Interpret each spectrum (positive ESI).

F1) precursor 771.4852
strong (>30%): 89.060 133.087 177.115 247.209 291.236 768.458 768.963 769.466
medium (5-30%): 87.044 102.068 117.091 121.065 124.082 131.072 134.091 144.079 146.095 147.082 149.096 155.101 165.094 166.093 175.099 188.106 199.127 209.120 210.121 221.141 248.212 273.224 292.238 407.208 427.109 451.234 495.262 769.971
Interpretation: Fragments with one fitting formula: 89.060 C4H9O2+, 87.044 C4H7O2+. Commonly read as 89.060 (polyethylene glycol unit), though other structures fit. Retention time: 6.9 min.

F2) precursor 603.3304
strong (>30%): 189.111 [C9H17O4+] 227.126 [C12H19O4+] 397.218 [C21H33O7+] 415.229 [C21H35O8+]
medium (5-30%): 97.099 125.094 153.089 171.100 228.130 245.137 [C12H21O5+] 379.208 [C21H31O6+] 398.221 416.230 549.300 567.310 585.319
weak (<5%): 83.084 107.083 126.097 135.079 143.105 172.103 190.113 203.127 213.112 241.144 305.171 380.211 399.220 417.236 568.315 586.324
Interpretation: Best ion formula, uncertain: C30H51O12+. Another ion of the same compound would help confirm this. Confidence 0.87. Retention time: 5.8 min.

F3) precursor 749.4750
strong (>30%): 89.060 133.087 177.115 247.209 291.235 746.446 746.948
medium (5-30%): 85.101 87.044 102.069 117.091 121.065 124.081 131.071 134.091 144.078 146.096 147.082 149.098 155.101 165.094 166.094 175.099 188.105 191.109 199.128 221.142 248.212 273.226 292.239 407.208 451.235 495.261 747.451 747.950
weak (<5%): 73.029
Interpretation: Fragments with one fitting formula: 89.060 C4H9O2+, 87.044 C4H7O2+, 85.101 C6H13+. Commonly read as 89.060 (polyethylene glycol unit), though other structures fit. Retention time: 6.9 min.

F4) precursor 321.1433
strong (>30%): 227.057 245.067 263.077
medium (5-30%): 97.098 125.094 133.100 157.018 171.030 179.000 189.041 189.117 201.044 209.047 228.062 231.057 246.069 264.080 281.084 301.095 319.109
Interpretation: Ranked ion formulas (unconfirmed): C16H21N2O5+ (66% of fragment height). Retention time: 5.8 min.

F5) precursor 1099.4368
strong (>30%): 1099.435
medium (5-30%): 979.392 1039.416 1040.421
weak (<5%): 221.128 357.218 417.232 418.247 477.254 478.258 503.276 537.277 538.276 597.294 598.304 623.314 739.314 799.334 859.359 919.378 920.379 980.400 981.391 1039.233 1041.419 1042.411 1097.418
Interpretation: Mass differences fit C2H4O2 to 1039.416, C6H12O6 to 919.378. Retention time: 6.2 min.

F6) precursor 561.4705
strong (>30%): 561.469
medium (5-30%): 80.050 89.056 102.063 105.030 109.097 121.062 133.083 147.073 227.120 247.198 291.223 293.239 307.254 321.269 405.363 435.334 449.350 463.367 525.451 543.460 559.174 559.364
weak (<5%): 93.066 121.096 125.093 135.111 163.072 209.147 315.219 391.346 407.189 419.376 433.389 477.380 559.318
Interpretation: Mass differences fit H2O to 543.460, 2 H2O to 525.451. Fragments with one fitting formula: 80.050 C5H6N+. Retention time: 6.8 min.

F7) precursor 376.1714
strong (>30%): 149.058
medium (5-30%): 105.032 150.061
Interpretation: Ion formula C20H26NO6+; adduct and structure open. A better scan would help confirm this. Some main peaks are unassigned, so the spectrum may be mixed. Retention time: 6.0 min.

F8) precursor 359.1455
strong (>30%): 105.032 [C7H5O+] 121.027 [C7H5O2+] 163.073 179.069 [C10H11O3+]
medium (5-30%): 149.058 164.073 180.074 201.146
weak (<5%): 91.053 113.055 137.095 [C9H13O+] 145.097 217.138
Interpretation: C20H23O6+; most likely C20H22O6 as [M+H]+. No structure assigned. A better scan would help confirm this. Confidence 0.82. Retention time: 5.9 min.

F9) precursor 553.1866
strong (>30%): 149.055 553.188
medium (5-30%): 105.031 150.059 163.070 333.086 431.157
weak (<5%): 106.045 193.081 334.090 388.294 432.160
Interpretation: Ranked ion formulas (unconfirmed): C25H34ClN4O6S+ (96% of fragment height). Retention time: 6.8 min.

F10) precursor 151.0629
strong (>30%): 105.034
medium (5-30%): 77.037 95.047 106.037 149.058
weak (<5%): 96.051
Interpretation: C6H7N4O+; most likely C6H6N4O as [M+H]+. No structure assigned. A better scan would help confirm this. Confidence 0.82. Retention time: 6.0 min.

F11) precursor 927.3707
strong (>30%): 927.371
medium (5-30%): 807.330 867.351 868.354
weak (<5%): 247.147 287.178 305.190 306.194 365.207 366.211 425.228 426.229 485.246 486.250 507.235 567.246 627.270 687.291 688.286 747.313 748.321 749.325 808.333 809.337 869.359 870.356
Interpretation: Mass differences fit C2H4O2 to 867.351, C6H12O6 to 747.313. Retention time: 5.9 min.

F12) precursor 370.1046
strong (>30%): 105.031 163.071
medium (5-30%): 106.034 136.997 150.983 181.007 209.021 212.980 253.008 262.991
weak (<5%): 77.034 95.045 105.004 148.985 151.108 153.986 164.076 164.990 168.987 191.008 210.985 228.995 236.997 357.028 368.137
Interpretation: Ranked ion formulas (unconfirmed): C16H18F2N3O3S+ (92% of fragment height). If right, neutral C16H17F2N3O3S, [M+H]+. If C16H18F2N3O3S+: main product ions: 253.008 C10H6FN2O3S+, 163.071 C6H12FN2S+, 105.031 C2H5N2O3+. Retention time: 6.6 min.

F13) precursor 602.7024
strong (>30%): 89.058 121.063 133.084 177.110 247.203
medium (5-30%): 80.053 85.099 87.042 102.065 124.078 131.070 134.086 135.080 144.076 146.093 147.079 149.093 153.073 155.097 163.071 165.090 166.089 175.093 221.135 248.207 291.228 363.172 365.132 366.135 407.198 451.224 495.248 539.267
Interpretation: Fragments with one fitting formula: 89.058 C4H9O2+, 87.042 C4H7O2+. Commonly read as 89.058 (polyethylene glycol unit), though other structures fit. Retention time: 6.9 min.

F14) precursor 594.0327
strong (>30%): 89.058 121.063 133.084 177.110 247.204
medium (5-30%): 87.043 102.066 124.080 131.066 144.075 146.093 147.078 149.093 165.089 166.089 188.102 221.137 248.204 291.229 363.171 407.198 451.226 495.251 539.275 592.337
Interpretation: Fragments with one fitting formula: 89.058 C4H9O2+, 87.043 C4H7O2+. Commonly read as 89.058 (polyethylene glycol unit), though other structures fit. Retention time: 6.9 min.

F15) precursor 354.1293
strong (>30%): 105.029 [C5H6NaO+]
medium (5-30%): 106.031 163.068 199.037 303.059 343.094
weak (<5%): 95.048 279.096
Interpretation: Best ion formula, uncertain: C18H21NNaO5+. Another ion of the same compound would help confirm this. Confidence 0.57. Retention time: 6.8 min.

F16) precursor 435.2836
strong (>30%): 155.066
medium (5-30%): 89.057 101.093 107.066 111.040 145.118 156.071 157.082 163.129 173.077 [C6H14NaO4+] 217.105 261.128 317.189
weak (<5%): 105.030 113.059 127.069 129.050 139.072 145.097 146.121 152.991 158.087 163.072 197.011 199.094 201.108 [C8H18NaO4+] 255.157 318.190 387.143 405.155 423.162 433.244
Interpretation: Best ion formula, uncertain: C22H40N2NaO5+. Another ion of the same compound would help confirm this. Confidence 0.84. Retention time: 6.6 min.

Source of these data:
Organism or sample type: Homo sapiens
Instrument: maXis
Preparation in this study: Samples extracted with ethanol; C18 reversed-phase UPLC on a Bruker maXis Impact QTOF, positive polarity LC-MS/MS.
Sample: material: skin swab; method: C18 RP-UPLC maXis Impact positive mode; clinical group: healthy late preterm infant
Tags: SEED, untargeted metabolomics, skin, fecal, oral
